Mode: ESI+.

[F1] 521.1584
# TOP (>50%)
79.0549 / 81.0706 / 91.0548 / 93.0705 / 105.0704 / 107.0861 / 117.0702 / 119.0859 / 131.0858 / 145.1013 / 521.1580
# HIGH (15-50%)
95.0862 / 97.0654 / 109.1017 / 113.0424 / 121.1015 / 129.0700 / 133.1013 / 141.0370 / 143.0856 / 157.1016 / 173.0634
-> Tentative formulas, best first: C24H29N2O9S+, score 0.09. By mass alone: 157.1016 C12H13+, 145.1013 C11H13+, 143.0856 C11H11+, 133.1013 C10H13+, 131.0858 C10H11+, 129.0700 C10H9+, 121.1015 C9H13+, 119.0859 C9H11+, 117.0702 C9H9+, 109.1017 C8H13+, 107.0861 C8H11+, 105.0704 C8H9+, 97.0654 C6H9O+, 95.0862 C7H11+, 93.0705 C7H9+, 91.0548 C7H7+, 81.0706 C6H9+, 79.0549 C6H7+. Retention time: 586 s.

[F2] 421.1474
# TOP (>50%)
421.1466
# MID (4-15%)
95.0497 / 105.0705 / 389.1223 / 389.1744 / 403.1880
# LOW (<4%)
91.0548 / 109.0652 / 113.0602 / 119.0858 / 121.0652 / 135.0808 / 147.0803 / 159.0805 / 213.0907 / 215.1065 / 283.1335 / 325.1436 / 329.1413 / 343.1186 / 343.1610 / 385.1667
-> Best ion formula, uncertain: C19H26NaO9+. Another ion of the same compound would help confirm this. Retention time: 336 s.
Annotated peaks: 421.1466: C19H26NaO9+ precursor; 389.1223: C18H22NaO8+; 343.1186: C19H19O6+; 283.1335: C18H19O3+; 215.1065: C14H15O2+; 213.0907: C14H13O2+; 159.0805: C11H11O+; 147.0803: C10H11O+; 135.0808: C9H11O+; 121.0652: C8H9O+; 119.0858: C9H11+; 113.0602: C6H9O2+; 109.0652: C7H9O+; 105.0705: C8H9+; 95.0497: C6H7O+; 91.0548: C7H7+

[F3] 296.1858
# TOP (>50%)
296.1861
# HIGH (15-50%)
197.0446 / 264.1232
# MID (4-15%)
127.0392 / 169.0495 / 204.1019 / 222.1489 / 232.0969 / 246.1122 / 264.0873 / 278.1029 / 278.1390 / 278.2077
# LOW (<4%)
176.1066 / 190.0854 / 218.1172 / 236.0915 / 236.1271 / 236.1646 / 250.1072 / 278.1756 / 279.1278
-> Neutral losses: H2O to 278.1756, C2H4O2 to 236.1646. By mass alone: 127.0392 C6H7O3+. Retention time: 226 s.

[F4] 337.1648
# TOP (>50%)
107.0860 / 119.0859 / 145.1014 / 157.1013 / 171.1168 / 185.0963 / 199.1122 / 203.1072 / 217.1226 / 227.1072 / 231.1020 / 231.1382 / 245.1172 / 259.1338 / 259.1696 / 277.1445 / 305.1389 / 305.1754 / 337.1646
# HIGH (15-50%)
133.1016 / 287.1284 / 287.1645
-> Likely formula C18H24O6 ([M+H]+, ion C18H25O6+). Retention time: 544 s.
Annotated peaks: 337.1646: C18H25O6+ precursor; 305.1389: C17H21O5+; 287.1284: C17H19O4+; 277.1445: C16H21O4+; 259.1696: C17H23O2+; 259.1338: C16H19O3+; 245.1172: C15H17O3+; 231.1382: C15H19O2+; 231.1020: C14H15O3+; 227.1072: C15H15O2+; 217.1226: C14H17O2+; 203.1072: C13H15O2+; 199.1122: C14H15O+; 185.0963: C13H13O+; 171.1168: C13H15+; 157.1013: C12H13+; 145.1014: C11H13+; 133.1016: C10H13+; 119.0859: C9H11+; 107.0860: C8H11+

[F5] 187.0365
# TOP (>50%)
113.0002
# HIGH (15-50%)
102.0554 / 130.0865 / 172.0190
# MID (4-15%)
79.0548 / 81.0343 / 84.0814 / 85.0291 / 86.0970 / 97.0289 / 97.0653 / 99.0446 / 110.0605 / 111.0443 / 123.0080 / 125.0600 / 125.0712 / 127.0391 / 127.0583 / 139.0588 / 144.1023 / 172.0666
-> By mass alone: 99.0446 C5H7O2+, 79.0548 C6H7+. Retention time: 37 s.

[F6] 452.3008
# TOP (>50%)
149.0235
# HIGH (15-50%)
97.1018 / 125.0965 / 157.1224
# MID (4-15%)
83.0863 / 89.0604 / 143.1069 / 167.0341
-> Likely formula C25H38O6 ([M+NH4]+, ion C25H42NO6+). Retention time: 668 s.
Annotated peaks: 167.0341: C8H7O4+; 157.1224: C9H17O2+; 149.0235: C8H5O3+; 143.1069: C8H15O2+; 125.0965: C8H13O+; 97.1018: C7H13+; 83.0863: C6H11+

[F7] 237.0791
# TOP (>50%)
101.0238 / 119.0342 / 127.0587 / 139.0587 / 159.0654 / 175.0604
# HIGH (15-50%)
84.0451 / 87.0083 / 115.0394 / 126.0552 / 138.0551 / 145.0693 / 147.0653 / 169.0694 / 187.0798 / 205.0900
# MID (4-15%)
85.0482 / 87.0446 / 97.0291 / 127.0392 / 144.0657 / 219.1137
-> By mass alone: 159.0654 C7H11O4+, 119.0342 C4H7O4+, 115.0394 C5H7O3+, 101.0238 C4H5O3+, 87.0446 C4H7O2+, 87.0083 C3H3O3+, 84.0451 C4H6NO+. Retention time: 44 s.

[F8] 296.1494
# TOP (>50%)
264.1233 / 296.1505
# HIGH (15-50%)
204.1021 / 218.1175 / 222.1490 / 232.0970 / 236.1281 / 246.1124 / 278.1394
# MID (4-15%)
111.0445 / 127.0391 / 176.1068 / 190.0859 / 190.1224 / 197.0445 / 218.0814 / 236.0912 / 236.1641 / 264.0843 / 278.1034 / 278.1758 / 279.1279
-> Likely formula C15H21NO5 ([M+H]+, ion C15H22NO5+). Retention time: 233 s.
Annotated peaks: 296.1505: C15H22NO5+ precursor; 278.1394: C15H20NO4+; 264.1233: C14H18NO4+; 246.1124: C14H16NO3+; 236.1281: C13H18NO3+; 232.0970: C13H14NO3+; 222.1490: C13H20NO2+; 218.1175: C13H16NO2+; 218.0814: C12H12NO3+; 204.1021: C12H14NO2+; 197.0445: C9H9O5+; 190.1224: C12H16NO+; 190.0859: C11H12NO2+; 176.1068: C11H14NO+; 127.0391: C6H7O3+; 111.0445: C6H7O2+

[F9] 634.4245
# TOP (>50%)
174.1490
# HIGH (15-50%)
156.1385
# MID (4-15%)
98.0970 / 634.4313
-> By mass alone: 174.1490 C9H20NO2+, 156.1385 C9H18NO+, 98.0970 C6H12N+. Retention time: 657 s.

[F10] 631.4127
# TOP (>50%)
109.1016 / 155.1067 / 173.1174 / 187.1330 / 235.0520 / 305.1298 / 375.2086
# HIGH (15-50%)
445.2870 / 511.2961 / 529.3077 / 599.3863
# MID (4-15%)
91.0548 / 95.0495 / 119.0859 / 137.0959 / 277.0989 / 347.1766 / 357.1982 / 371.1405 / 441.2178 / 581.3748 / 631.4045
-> By mass alone: 173.1174 C9H17O3+, 155.1067 C9H15O2+, 119.0859 C9H11+, 109.1016 C8H13+, 95.0495 C6H7O+, 91.0548 C7H7+. Retention time: 717 s.

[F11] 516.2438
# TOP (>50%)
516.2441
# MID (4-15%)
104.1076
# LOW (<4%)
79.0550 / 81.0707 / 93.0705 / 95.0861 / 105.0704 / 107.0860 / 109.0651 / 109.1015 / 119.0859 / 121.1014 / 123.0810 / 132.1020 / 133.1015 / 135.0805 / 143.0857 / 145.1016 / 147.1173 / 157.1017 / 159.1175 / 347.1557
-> Tentative formulas, best first: C24H38NO11+, score 0.87. If C24H38NO11+: fragment formulas: 347.1557 C12H27O11+, 159.1175 C12H15+, 157.1017 C12H13+, 147.1173 C11H15+, 145.1016 C11H13+, 143.0857 C11H11+, 135.0805 C9H11O+, 133.1015 C10H13+, 123.0810 C8H11O+, 121.1014 C9H13+, 119.0859 C9H11+, 109.1015 C8H13+, 109.0651 C7H9O+, 107.0860 C8H11+, 105.0704 C8H9+, 95.0861 C7H11+, 93.0705 C7H9+, 81.0707 C6H9+, 79.0550 C6H7+. Retention time: 620 s.

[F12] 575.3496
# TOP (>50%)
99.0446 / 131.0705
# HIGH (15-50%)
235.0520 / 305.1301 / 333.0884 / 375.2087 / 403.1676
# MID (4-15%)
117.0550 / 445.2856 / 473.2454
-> By mass alone: 131.0705 C6H11O3+, 117.0550 C5H9O3+, 99.0446 C5H7O2+. Retention time: 685 s.

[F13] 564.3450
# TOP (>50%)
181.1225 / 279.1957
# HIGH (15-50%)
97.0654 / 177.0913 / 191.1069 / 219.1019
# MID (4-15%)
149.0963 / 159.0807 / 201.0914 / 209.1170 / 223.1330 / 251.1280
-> By mass alone: 149.0963 C10H13O+, 97.0654 C6H9O+. Retention time: 669 s.

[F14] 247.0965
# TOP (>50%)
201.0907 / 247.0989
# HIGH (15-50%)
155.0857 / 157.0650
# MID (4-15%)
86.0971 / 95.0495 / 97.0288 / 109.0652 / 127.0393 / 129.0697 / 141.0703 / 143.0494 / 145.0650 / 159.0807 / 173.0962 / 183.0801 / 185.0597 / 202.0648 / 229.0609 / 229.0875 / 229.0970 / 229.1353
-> Neutral losses: H2O to 229.0875, CH2O2 to 201.0907, CH2O2 + H2O to 183.0801, C2H2O3 to 173.0962. By mass alone: 173.0962 C12H13O+, 159.0807 C11H11O+, 157.0650 C11H9O+, 155.0857 C12H11+, 141.0703 C11H9+, 127.0393 C6H7O3+, 109.0652 C7H9O+, 97.0288 C5H5O2+, 95.0495 C6H7O+, 86.0971 C5H12N+. Retention time: 135 s.

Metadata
Source given for the study: environmental samples
Acquired on: Q Exactive
Extract: solid-phase extraction, PPL cartridge
Setting: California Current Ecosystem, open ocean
Material: seawater dissolved organic matter
Dataset: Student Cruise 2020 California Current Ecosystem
